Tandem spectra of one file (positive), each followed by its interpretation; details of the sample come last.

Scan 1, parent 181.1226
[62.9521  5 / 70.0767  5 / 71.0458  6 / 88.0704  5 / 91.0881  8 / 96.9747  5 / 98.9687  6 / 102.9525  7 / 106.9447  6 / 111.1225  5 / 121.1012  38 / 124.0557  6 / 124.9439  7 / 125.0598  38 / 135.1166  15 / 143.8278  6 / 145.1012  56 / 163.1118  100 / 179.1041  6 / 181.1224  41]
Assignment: C11H17O2+; most likely C11H16O2 as [M+H]+. No structure assigned. RT = 78 s.
Peak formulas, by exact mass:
121.1012 C9H13+ (C2H4O2 lost)
125.0598 C7H9O2+ (C4H8 lost)
135.1166 C10H15+ (CH2O2 lost)
145.1012 C11H13+ (2 H2O lost)
163.1118 C11H15O+ (H2O lost)
181.1224 C11H17O2+ precursor
Possible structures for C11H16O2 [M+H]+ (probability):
Dihydroactinidiolide, CC1(C)CCCC2(C)OC(=O)C=C12, p=43%
6-methyl-3-methylidene-1-oxaspiro[4.5]decan-2-one, C=C1CC2(CCCCC2C)OC1=O, p=13%
CC1=CC2OC(=O)CCC2(C)CC1 (in silico), p=3%
something else, p=41%

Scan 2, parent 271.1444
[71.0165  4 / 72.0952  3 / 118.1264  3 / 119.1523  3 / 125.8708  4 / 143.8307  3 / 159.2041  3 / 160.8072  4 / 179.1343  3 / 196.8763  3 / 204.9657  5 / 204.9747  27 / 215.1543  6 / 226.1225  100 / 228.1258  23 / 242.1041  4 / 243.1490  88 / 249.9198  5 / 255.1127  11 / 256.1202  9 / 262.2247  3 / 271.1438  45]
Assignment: C16H19N2O2+; most likely C16H18N2O2 as [M+H]+. No structure assigned. RT = 500 s.
Peak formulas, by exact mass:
215.1543 C14H19N2+ (C2O2 lost)
226.1225 C15H16NO+ (CH3NO lost)
243.1490 C15H19N2O+ (CO lost)
255.1127 C15H15N2O2+ (CH4 lost)
271.1438 C16H19N2O2+ precursor

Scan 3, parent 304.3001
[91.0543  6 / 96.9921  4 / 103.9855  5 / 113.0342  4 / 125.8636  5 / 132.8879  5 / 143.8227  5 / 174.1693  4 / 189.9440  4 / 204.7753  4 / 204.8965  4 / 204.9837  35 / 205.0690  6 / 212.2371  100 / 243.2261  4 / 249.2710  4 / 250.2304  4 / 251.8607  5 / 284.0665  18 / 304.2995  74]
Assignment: Tentatively Benzododecinium, CCCCCCCCCCCC[N+](C)(C)Cc1ccccc1 or a related isomer (C21H38N, [M]+). Likely class: Benzene and substituted derivatives. RT = 712 s.
Peak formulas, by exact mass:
91.0543 C7H7+
212.2371 C14H30N+ (C7H8 lost)
304.2995 C21H38N+ precursor
Possible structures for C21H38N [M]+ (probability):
Benzododecinium, CCCCCCCCCCCC[N+](C)(C)Cc1ccccc1, p=56%
benzyl-decyl-diethylazanium, CCCCCCCCCC[N+](CC)(CC)Cc1ccccc1, p=7%
something else, p=37%

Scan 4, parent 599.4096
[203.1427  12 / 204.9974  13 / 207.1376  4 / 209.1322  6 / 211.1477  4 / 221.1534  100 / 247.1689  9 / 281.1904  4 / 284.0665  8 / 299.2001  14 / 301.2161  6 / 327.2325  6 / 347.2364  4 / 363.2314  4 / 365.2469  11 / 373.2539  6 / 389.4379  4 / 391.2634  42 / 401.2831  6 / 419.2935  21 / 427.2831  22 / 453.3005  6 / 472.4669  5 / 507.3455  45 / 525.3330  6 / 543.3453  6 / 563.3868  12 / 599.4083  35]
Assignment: Tentative composition C40H55O4+. Likely class: Prenol lipids. RT = 855 s.
Peak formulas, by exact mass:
203.1427 C14H19O+
207.1376 C13H19O2+
209.1322 C16H17+
211.1477 C16H19+
221.1534 C14H21O2+
247.1689 C16H23O2+
281.1904 C20H25O+
299.2001 C20H27O2+
301.2161 C20H29O2+
327.2325 C22H31O2+
347.2364 C25H31O+
363.2314 C25H31O2+
365.2469 C25H33O2+
391.2634 C27H35O2+
401.2831 C29H37O+
419.2935 C29H39O2+
427.2831 C27H39O4+
453.3005 C29H41O4+
507.3455 C33H47O4+ (C7H8 lost)
543.3453 C36H47O4+ (C4H8 lost)
563.3868 C40H51O2+ (2 H2O lost)
599.4083 C40H55O4+ precursor

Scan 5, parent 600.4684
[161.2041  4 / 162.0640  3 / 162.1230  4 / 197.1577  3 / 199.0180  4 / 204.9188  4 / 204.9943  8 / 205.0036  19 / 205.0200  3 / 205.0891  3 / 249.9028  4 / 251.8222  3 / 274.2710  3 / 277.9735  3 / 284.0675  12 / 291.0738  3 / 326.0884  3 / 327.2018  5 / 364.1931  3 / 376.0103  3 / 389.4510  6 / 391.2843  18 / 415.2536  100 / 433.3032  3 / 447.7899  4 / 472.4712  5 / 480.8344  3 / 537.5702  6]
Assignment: Tentatively Polidocanol, CCCCCCCCCCCCOCCOCCOCCOCCOCCOCCOCCOCCOCCO or a related isomer (C30H62O10, [M+NH4]+). RT = 1071 s.
Peak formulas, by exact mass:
327.2018 C14H31O8+
415.2536 C18H39O10+
Possible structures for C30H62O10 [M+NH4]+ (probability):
Polidocanol, CCCCCCCCCCCCOCCOCCOCCOCCOCCOCCOCCOCCOCCO, p=57%
something else, p=43%

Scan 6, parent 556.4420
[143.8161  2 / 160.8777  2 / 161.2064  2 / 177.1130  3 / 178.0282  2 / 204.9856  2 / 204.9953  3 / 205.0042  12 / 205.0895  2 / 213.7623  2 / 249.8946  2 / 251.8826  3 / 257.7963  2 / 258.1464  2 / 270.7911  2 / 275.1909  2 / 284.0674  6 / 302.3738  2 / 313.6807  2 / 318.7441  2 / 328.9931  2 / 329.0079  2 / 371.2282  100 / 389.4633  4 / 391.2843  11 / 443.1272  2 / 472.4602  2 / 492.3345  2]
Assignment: C28H62NO9+; most likely C28H58O9 as [M+NH4]+. No structure assigned. Likely class: Organooxygen compounds. RT = 1073 s.
Peak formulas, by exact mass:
371.2282 C16H35O9+
Possible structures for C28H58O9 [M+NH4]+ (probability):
Octaethylene glycol monododecyl ether, CCCCCCCCCCCCOCCOCCOCCOCCOCCOCCOCCOCCO, p=49%
something else, p=51%

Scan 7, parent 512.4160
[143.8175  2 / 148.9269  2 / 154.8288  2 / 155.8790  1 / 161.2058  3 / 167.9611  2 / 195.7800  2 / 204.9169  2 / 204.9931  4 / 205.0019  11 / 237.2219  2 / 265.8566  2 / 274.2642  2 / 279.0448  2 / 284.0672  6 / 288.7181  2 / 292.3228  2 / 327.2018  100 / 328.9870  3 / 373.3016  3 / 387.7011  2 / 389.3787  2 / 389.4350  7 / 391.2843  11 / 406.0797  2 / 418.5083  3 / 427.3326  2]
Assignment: Tentative composition C26H58NO8+. RT = 1074 s.
Peak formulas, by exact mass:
327.2018 C14H31O8+
Possible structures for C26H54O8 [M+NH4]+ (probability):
Dodecylheptaglycol, CCCCCCCCCCCCOCCOCCOCCOCCOCCOCCOCCO, p=37%
something else, p=63%

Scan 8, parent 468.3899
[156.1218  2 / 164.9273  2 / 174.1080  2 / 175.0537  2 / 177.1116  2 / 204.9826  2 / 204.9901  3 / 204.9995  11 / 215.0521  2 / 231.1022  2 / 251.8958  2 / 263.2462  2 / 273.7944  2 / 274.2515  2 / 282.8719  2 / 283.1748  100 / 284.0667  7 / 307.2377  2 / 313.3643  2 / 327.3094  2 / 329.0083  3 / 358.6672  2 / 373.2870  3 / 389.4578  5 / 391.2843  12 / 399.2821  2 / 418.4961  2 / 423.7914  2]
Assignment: Tentative composition C24H54NO7+. RT = 1088 s.
Peak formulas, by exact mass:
283.1748 C12H27O7+
Possible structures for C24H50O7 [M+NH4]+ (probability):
Hexaethylene glycol monododecyl ether, CCCCCCCCCCCCOCCOCCOCCOCCOCCOCCO, p=20%
CC(C)CC(C)CC(OCCOCCOCCOCCOCCOCCO)C(C)(C)C, p=3%
something else, p=77%

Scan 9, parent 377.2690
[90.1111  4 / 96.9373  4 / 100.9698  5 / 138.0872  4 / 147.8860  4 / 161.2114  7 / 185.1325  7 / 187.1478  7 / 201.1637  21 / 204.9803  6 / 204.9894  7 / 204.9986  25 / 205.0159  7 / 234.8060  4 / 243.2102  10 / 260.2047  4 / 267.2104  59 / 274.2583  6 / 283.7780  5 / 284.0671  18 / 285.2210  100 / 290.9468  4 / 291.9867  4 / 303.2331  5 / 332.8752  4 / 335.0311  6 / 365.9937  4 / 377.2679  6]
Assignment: Formula candidates: C23H37O4+ (score 0.67, explains 45%). Under C23H37O4+: assigned ions: 285.2210 C20H29O+, 267.2104 C20H27+, 243.2102 C18H27+, 201.1637 C15H21+, 187.1478 C14H19+, 185.1325 C14H17+. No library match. RT = 1093 s

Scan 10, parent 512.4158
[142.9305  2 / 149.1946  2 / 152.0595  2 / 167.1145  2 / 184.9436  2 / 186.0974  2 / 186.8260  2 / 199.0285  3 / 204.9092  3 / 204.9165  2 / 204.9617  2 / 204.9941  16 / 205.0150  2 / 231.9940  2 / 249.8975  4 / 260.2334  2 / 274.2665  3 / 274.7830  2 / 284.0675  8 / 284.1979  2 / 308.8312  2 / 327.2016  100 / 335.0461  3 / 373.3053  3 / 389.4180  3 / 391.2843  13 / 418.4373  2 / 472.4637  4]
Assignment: Tentative composition C26H58NO8+. RT = 1098 s.
Peak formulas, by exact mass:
327.2016 C14H31O8+
Possible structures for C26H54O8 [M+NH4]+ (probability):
Dodecylheptaglycol, CCCCCCCCCCCCOCCOCCOCCOCCOCCOCCOCCO, p=38%
something else, p=62%

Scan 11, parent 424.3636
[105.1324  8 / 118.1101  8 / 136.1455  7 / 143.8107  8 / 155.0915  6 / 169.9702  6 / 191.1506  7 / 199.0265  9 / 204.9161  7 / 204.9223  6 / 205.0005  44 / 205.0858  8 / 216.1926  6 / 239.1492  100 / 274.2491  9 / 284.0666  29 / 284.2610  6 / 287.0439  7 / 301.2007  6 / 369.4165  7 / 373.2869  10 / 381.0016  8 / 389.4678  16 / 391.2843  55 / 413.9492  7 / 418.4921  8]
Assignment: Tentatively Laureth-5, CCCCCCCCCCCCOCCOCCOCCOCCOCCO or a related isomer (C22H46O6, [M+NH4]+). RT = 1109 s

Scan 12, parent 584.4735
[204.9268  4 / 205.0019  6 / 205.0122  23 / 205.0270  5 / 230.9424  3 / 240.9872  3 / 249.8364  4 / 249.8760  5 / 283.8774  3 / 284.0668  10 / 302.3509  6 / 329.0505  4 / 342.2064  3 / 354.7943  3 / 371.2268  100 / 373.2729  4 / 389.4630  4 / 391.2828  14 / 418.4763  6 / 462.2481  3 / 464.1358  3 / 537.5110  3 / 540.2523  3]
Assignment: Tentative composition C30H66NO9+. RT = 1368 s.
Peak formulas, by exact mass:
371.2268 C16H35O9+
Possible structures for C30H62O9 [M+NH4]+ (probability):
CCCCCCCCCCCCCCOCCOCCOCCOCCOCCOCCOCCOCCO, p=46%
something else, p=54%

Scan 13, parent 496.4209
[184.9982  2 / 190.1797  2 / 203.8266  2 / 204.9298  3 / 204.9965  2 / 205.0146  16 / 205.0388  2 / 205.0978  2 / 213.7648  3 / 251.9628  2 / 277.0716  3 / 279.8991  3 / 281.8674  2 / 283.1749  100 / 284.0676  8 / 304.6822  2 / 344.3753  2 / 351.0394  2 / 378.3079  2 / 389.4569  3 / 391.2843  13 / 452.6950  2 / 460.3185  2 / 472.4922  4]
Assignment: Tentative composition C26H58NO7+. RT = 1390 s.
Peak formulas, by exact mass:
283.1749 C12H27O7+
Possible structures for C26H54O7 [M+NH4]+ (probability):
3,6,9,12,15,18-Hexaoxadotriacontan-1-ol, CCCCCCCCCCCCCCOCCOCCOCCOCCOCCOCCO, p=35%
something else, p=65%

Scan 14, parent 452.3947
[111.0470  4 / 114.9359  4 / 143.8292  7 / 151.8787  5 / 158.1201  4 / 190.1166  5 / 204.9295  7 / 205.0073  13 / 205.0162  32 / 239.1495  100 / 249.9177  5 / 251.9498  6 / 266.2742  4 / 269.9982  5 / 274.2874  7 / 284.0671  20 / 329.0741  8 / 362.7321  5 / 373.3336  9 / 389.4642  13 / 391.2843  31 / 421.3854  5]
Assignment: Tentative composition C24H54NO6+. RT = 1390 s

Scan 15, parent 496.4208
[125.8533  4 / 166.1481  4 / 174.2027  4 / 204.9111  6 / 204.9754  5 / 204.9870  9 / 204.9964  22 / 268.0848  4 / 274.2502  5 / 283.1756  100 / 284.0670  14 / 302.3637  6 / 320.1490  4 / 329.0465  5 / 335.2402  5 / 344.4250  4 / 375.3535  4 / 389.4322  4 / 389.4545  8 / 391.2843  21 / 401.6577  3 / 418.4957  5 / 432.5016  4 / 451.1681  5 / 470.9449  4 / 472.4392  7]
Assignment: Tentative composition C26H58NO7+. RT = 1421 s.
Peak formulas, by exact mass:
283.1756 C12H27O7+
Possible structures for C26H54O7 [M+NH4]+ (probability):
3,6,9,12,15,18-Hexaoxadotriacontan-1-ol, CCCCCCCCCCCCCCOCCOCCOCCOCCOCCOCCO, p=29%
something else, p=71%

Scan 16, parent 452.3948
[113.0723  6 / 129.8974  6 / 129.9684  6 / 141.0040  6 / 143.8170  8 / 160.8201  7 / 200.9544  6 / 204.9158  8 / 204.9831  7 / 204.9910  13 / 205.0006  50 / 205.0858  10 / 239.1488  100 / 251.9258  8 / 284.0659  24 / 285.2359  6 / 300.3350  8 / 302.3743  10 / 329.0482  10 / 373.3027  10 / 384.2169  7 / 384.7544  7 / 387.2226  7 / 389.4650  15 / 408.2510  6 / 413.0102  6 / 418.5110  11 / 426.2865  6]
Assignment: Tentative composition C24H54NO6+. RT = 1423 s

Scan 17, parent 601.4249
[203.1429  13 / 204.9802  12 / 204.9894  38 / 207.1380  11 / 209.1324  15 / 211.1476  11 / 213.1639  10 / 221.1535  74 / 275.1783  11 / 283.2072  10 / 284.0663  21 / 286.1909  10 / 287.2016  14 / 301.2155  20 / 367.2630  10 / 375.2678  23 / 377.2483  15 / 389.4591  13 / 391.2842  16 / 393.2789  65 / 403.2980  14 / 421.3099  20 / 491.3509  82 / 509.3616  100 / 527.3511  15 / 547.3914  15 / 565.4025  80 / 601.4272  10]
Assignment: Tentative composition C40H57O4+. RT = 1605 s.
Peak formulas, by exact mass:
203.1429 C14H19O+
207.1380 C13H19O2+
209.1324 C16H17+
211.1476 C16H19+
213.1639 C16H21+
221.1535 C14H21O2+
301.2155 C20H29O2+
367.2630 C25H35O2+
375.2678 C27H35O+
377.2483 C26H33O2+
391.2842 C24H39O4+
393.2789 C27H37O2+
421.3099 C29H41O2+
491.3509 C33H47O3+
509.3616 C33H49O4+ (C7H8 lost)
527.3511 C36H47O3+ (C4H10O lost)
565.4025 C40H53O2+ (2 H2O lost)
601.4272 C40H57O4+ precursor

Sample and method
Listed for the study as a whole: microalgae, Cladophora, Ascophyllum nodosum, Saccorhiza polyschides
MS platform: LTQ Orbitrap
Study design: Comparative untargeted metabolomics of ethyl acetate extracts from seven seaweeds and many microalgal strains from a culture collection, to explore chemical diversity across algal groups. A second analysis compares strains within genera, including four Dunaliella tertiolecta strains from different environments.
Strain: CCAP 849-6
Material: microalgal culture extract
Extract: ethyl acetate
Project: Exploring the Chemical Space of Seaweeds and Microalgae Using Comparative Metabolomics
